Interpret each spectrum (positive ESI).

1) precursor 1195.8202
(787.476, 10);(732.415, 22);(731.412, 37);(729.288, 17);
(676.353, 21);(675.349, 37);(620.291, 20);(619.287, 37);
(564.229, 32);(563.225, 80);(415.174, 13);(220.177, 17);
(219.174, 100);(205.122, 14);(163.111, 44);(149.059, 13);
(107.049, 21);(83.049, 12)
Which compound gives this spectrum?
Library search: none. No confident formula. Low-mass fragments fit 163.111 C11H15O+, 107.049 C7H7O+, 83.049 C5H7O+. RT = 10.6 min

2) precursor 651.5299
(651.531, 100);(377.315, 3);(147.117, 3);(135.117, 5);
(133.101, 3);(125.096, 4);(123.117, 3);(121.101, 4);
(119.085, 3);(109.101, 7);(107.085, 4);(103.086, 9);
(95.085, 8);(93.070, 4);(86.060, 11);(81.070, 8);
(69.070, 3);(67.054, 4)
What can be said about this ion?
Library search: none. Ranked ion formulas (unconfirmed): C38H71N2O6+, score 0.29. Low-mass fragments fit 147.117 C11H15+, 135.117 C10H15+, 133.101 C10H13+, 125.096 C8H13O+, 123.117 C9H15+, 119.085 C9H11+, 109.101 C8H13+, 107.085 C8H11+, 103.086 C4H11N2O+, 95.085 C7H11+, 93.070 C7H9+, 86.060 C4H8NO+, 81.070 C6H9+, 69.070 C5H9+, 67.054 C5H7+. RT = 9.6 min

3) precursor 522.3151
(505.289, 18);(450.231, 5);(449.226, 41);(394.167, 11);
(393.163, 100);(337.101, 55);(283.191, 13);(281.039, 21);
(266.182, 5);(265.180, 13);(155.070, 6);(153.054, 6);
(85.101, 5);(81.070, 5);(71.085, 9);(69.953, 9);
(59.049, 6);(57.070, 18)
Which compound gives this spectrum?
Best ion formula, uncertain: C29H49NO3PS+. Another ion of the same compound would help confirm this. RT = 9.7 min.
Peak formulas, by exact mass: 57.070 C4H9+; 71.085 C5H11+; 81.070 C6H9+; 85.101 C6H13+; 337.101 C17H22O3PS+; 393.163 C21H30O3PS+; 449.226 C25H38O3PS+ (C4H11N lost); 505.289 C29H46O3PS+ (NH3 lost)

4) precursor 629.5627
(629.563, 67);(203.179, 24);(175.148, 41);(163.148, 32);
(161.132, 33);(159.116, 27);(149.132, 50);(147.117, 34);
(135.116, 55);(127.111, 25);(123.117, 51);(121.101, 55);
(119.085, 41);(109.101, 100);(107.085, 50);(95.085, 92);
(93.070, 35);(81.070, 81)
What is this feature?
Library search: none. Ranked ion formulas (unconfirmed): C45H73O+, score 0.80. If right, neutral C45H72O, [M+H]+. Assuming C45H73O+: main product ions: 203.179 C15H23+, 175.148 C13H19+, 163.148 C12H19+, 161.132 C12H17+, 159.116 C12H15+, 149.132 C11H17+, 147.117 C11H15+, 135.116 C10H15+, 127.111 C8H15O+, 123.117 C9H15+, 119.085 C9H11+, 109.101 C8H13+, 107.085 C8H11+, 95.085 C7H11+, 93.070 C7H9+, 81.070 C6H9+. RT = 12.0 min

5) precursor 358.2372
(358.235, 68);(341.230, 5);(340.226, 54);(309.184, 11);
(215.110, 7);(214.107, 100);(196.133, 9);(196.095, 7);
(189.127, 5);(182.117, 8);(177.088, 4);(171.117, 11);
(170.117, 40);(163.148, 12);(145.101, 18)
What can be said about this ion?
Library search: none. No confident formula. Losses from the precursor: H2O to 340.226. Low-mass fragments fit 171.117 C13H15+, 170.117 C9H16NO2+, 163.148 C12H19+, 145.101 C11H13+. RT = 11.6 min

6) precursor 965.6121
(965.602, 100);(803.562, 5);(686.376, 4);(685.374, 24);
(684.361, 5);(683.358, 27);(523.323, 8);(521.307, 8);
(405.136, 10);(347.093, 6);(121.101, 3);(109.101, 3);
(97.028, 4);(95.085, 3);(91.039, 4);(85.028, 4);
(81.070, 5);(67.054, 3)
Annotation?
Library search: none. No confident formula. Losses from the precursor: C6H10O5 to 803.562. Low-mass fragments fit 109.101 C8H13+, 97.028 C5H5O2+, 95.085 C7H11+, 91.039 C3H7O3+, 85.028 C4H5O2+, 81.070 C6H9+, 67.054 C5H7+. RT = 10.1 min

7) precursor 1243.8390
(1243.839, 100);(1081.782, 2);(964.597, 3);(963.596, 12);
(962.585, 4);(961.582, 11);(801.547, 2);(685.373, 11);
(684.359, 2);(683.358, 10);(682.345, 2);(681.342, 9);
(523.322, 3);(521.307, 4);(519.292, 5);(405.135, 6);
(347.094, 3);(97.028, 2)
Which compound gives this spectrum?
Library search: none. No confident formula. Low-mass fragments fit 97.028 C5H5O2+. RT = 12.1 min

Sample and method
Organism: Alternaria
Acquired on: Q Exactive
Time: 3 weeks
Extract: ethyl acetate
Material: fungal culture extract
Method: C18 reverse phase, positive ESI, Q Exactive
Study: Chemical and Genetic Fungal Diversity
